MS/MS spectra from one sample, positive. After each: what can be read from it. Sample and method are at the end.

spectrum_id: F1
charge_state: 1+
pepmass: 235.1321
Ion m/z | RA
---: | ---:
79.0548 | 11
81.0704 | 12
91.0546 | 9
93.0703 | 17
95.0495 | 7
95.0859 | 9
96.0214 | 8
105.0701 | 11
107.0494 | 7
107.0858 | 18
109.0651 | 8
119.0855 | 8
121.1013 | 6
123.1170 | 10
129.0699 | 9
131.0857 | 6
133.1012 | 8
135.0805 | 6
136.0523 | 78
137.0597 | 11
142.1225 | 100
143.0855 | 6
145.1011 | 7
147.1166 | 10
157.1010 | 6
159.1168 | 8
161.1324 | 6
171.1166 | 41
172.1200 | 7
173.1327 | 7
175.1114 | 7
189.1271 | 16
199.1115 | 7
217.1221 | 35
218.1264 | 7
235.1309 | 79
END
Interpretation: Precursor loses H2O to 217.1221, CH2O2 to 189.1271, CH2O2 + H2O to 171.1166. Fragments with one fitting formula: 173.1327 C13H17+, 171.1166 C13H15+, 161.1324 C12H17+, 159.1168 C12H15+, 157.1010 C12H13+, 147.1166 C11H15+, 145.1011 C11H13+, 143.0855 C11H11+, 135.0805 C9H11O+, 133.1012 C10H13+, 131.0857 C10H11+, 129.0699 C10H9+, 123.1170 C9H15+, 121.1013 C9H13+, 119.0855 C9H11+, 109.0651 C7H9O+, 107.0858 C8H11+, 107.0494 C7H7O+, 105.0701 C8H9+, 95.0859 C7H11+, 95.0495 C6H7O+, 93.0703 C7H9+, 91.0546 C7H7+, 81.0704 C6H9+, 79.0548 C6H7+. RT 3.4 min.

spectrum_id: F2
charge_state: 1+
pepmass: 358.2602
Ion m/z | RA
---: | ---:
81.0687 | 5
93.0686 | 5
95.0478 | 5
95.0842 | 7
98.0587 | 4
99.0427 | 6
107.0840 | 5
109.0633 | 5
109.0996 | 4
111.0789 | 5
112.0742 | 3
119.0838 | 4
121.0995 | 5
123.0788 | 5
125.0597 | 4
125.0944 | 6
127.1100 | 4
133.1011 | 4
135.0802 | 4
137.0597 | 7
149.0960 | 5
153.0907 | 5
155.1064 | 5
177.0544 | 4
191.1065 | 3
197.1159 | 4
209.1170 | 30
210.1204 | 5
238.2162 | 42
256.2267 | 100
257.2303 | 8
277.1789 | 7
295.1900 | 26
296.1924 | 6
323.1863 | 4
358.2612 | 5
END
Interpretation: Best ion formula, uncertain: C19H36NO5+. A better scan would help confirm this. RT 3.4 min.
Peak assignments: 125.0597 C7H9O2+; 135.0802 C9H11O+; 137.0597 C8H9O2+; 149.0960 C10H13O+; 153.0907 C9H13O2+; 155.1064 C9H15O2+; 238.2162 C15H28NO+; 256.2267 C15H30NO2+; 277.1789 C17H25O3+; 295.1900 C17H27O4+; 358.2612 precursor

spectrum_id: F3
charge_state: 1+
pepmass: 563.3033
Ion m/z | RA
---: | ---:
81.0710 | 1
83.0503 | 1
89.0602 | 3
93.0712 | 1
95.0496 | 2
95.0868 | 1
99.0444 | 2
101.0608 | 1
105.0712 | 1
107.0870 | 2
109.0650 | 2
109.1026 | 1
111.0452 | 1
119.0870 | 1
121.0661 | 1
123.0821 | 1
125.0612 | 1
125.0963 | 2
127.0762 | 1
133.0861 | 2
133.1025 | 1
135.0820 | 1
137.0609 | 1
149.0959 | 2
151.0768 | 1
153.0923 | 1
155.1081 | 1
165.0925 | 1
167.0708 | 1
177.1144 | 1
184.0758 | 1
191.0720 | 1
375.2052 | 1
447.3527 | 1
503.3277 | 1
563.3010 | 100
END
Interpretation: Fragments with one fitting formula: 167.0708 C9H11O3+, 133.0861 C6H13O3+, 127.0762 C7H11O2+, 125.0963 C8H13O+, 109.0650 C7H9O+, 99.0444 C5H7O2+, 95.0496 C6H7O+, 89.0602 C4H9O2+. Commonly read as 133.0861 (polyethylene glycol unit), 89.0602 (polyethylene glycol unit), though other structures fit. RT 3.5 min.

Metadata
Listed for the study as a whole: Homo sapiens, environmental samples
Instrument: Orbitrap (Q-Exactive)
Study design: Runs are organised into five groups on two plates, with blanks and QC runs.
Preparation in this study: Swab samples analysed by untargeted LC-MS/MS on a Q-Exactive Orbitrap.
Material: swab
